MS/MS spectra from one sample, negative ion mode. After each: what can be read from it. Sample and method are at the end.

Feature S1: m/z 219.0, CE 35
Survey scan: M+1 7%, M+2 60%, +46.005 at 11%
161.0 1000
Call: Ion formula probably C8H5Cl2O3-. A better scan would help confirm this. RT = 8.5 min

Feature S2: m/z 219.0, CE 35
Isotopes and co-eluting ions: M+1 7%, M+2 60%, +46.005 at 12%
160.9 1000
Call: Ion formula probably C8H5Cl2O3-. RT = 8.0 min

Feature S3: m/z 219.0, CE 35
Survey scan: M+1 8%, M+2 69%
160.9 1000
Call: Ion formula probably C8H5Cl2O3-. A better scan would help confirm this. RT = 8.2 min

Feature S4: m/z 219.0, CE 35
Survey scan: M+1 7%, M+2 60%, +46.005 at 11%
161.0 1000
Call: Ion formula probably C8H5Cl2O3-. RT = 8.1 min

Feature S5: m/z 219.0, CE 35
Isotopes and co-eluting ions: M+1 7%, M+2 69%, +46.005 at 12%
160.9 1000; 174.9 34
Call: The ion is C8H5Cl2O3-. A better scan would help confirm this. RT = 8.4 min

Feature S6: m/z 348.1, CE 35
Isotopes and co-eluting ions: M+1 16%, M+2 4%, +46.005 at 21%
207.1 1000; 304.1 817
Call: Tentatively Ampicillin, CC1(C)SC2C(NC(=O)C(N)c3ccccc3)C(=O)N2C1C(=O)O or a related isomer (C16H19N3O4S, [M-H]-). Confidence 0.67. RT = 8.2 min.
Structure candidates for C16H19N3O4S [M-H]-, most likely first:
0.32 Ampicillin, CC1(C)SC2C(NC(=O)C(N)c3ccccc3)C(=O)N2C1C(=O)O
0.07 Penicillin T, CC1(C)SC2C(NC(=O)Cc3ccc(N)cc3)C(=O)N2C1C(=O)O
0.61 not listed

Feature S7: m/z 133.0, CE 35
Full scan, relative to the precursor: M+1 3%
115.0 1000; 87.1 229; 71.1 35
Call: The ion is C4H5O5-. Confidence 0.99. RT = 8.6 min.
Structure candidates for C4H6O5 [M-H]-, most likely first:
0.34 Malic acid, O=C(O)CC(O)C(=O)O
0.66 not listed

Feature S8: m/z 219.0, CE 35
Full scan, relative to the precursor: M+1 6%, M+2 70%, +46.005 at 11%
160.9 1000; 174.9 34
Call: The ion is C8H5Cl2O3-. A better scan would help confirm this. RT = 8.5 min

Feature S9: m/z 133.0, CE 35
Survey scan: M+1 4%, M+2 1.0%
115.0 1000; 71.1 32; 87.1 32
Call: The ion is C4H5O5-. A better scan would help confirm this. RT = 8.0 min

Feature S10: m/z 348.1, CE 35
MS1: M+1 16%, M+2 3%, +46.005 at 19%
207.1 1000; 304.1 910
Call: Tentatively Ampicillin, CC1(C)SC2C(NC(=O)C(N)c3ccccc3)C(=O)N2C1C(=O)O or a related isomer (C16H19N3O4S, [M-H]-). A better scan would help confirm this. Confidence 0.68. RT = 8.4 min.
Structure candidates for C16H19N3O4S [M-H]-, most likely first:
0.68 Ampicillin, CC1(C)SC2C(NC(=O)C(N)c3ccccc3)C(=O)N2C1C(=O)O
0.03 Penicillin T, CC1(C)SC2C(NC(=O)Cc3ccc(N)cc3)C(=O)N2C1C(=O)O
0.29 not listed

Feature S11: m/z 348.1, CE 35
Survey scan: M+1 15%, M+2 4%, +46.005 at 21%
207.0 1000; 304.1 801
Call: Tentatively Ampicillin, CC1(C)SC2C(NC(=O)C(N)c3ccccc3)C(=O)N2C1C(=O)O or a related isomer (C16H19N3O4S, [M-H]-). A better scan would help confirm this. Confidence 0.68. RT = 8.5 min.
Structure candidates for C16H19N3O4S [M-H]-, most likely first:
0.68 Ampicillin, CC1(C)SC2C(NC(=O)C(N)c3ccccc3)C(=O)N2C1C(=O)O
0.03 Penicillin T, CC1(C)SC2C(NC(=O)Cc3ccc(N)cc3)C(=O)N2C1C(=O)O
0.29 not listed

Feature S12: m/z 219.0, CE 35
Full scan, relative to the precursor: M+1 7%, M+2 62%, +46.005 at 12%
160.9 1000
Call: The ion is C8H5Cl2O3-. A better scan would help confirm this. RT = 8.4 min

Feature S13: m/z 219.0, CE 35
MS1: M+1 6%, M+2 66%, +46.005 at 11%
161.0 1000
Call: Tentatively 2,4-Dichlorophenoxyacetic acid, O=C(O)COc1ccc(Cl)cc1Cl or a related isomer (C8H6Cl2O3, [M-H]-). Confidence 0.61. RT = 8.2 min.
Structure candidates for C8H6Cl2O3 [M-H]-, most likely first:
0.39 2,4-Dichlorophenoxyacetic acid, O=C(O)COc1ccc(Cl)cc1Cl
0.03 3,4-dichlorophenoxyacetic acid, O=C(O)COc1ccc(Cl)c(Cl)c1
0.58 not listed

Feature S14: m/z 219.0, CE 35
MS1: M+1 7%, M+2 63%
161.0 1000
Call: The ion is C8H5Cl2O3-. A better scan would help confirm this. RT = 8.2 min

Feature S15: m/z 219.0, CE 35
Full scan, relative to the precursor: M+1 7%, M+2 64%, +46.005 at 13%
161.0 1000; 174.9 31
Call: [M-H]- of C8H6Cl2O3, probably 2,4-Dichlorophenoxyacetic acid, O=C(O)COc1ccc(Cl)cc1Cl. A better scan would help confirm this. Confidence 0.73. RT = 8.1 min.
Structure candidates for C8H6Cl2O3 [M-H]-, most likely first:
0.73 2,4-Dichlorophenoxyacetic acid, O=C(O)COc1ccc(Cl)cc1Cl
0.03 3,4-dichlorophenoxyacetic acid, O=C(O)COc1ccc(Cl)c(Cl)c1
0.24 not listed

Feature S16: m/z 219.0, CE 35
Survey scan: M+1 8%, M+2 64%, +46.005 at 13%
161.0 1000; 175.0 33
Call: Ion formula probably C8H5Cl2O3-. RT = 8.1 min

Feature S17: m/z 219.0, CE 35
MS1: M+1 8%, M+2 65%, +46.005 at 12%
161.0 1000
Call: The ion is C8H5Cl2O3-. RT = 8.4 min

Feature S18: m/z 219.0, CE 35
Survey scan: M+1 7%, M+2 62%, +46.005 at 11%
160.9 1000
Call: The ion is C8H5Cl2O3-. A better scan would help confirm this. RT = 8.2 min

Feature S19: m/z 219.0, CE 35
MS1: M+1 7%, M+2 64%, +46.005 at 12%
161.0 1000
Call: The ion is C8H5Cl2O3-. A better scan would help confirm this. RT = 8.3 min

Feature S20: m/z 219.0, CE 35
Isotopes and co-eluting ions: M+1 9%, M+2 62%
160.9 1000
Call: The ion is C8H5Cl2O3-. A better scan would help confirm this. RT = 8.0 min

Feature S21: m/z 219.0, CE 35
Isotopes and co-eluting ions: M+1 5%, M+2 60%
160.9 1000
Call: Ion formula probably C8H5Cl2O3-. A better scan would help confirm this. RT = 8.0 min

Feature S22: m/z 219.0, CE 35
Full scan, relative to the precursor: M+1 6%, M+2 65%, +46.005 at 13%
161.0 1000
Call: The ion is C8H5Cl2O3-. A better scan would help confirm this. RT = 8.5 min

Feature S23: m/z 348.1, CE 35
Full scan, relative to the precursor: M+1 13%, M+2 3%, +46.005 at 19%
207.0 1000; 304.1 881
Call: Tentatively Ampicillin, CC1(C)SC2C(NC(=O)C(N)c3ccccc3)C(=O)N2C1C(=O)O or a related isomer (C16H19N3O4S, [M-H]-). A better scan would help confirm this. Confidence 0.56. RT = 8.1 min.
Structure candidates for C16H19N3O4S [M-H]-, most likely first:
0.56 Ampicillin, CC1(C)SC2C(NC(=O)C(N)c3ccccc3)C(=O)N2C1C(=O)O
0.06 CC1(C)SC2CN(NC(=O)Cc3ccccc3)C(=O)N2C1C(=O)O
0.06 Penicillin T, CC1(C)SC2C(NC(=O)Cc3ccc(N)cc3)C(=O)N2C1C(=O)O
0.04 cephradine, CC1=C(C(=O)O)N2C(=O)C(NC(=O)C(N)C3=CCC=CC3)C2SC1
0.28 not listed

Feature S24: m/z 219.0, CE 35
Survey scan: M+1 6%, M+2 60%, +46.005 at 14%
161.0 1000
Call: Tentatively 2,4-Dichlorophenoxyacetic acid, O=C(O)COc1ccc(Cl)cc1Cl (C8H6Cl2O3, [M-H]-). RT = 8.5 min

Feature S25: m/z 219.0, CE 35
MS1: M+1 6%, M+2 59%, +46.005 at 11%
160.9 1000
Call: Ion formula probably C8H5Cl2O3-. RT = 8.3 min

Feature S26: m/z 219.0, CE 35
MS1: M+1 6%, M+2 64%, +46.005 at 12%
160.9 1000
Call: Tentatively 2,4-Dichlorophenoxyacetic acid, O=C(O)COc1ccc(Cl)cc1Cl (C8H6Cl2O3, [M-H]-). RT = 8.6 min

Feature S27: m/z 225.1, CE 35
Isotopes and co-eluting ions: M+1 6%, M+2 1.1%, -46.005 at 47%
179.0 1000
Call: Ion formula probably C7H13O8-. This ion alone may not settle the call. RT = 8.0 min

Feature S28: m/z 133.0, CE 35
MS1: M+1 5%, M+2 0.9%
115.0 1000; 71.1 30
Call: The ion is C4H5O5-. A better scan would help confirm this. RT = 8.1 min

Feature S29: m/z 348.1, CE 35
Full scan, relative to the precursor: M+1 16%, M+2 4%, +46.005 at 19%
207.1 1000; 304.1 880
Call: Ion formula probably C16H18N3O4S-. A better scan would help confirm this. RT = 8.5 min

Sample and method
Listed for the study as a whole: Jatropha curcas, blank sample
Instrument: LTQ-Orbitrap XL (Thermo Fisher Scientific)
Sample metadata: isolate: KDRI2022_SE15_JC0004; tissue: fruit; organism: Jatropha curcas
Title: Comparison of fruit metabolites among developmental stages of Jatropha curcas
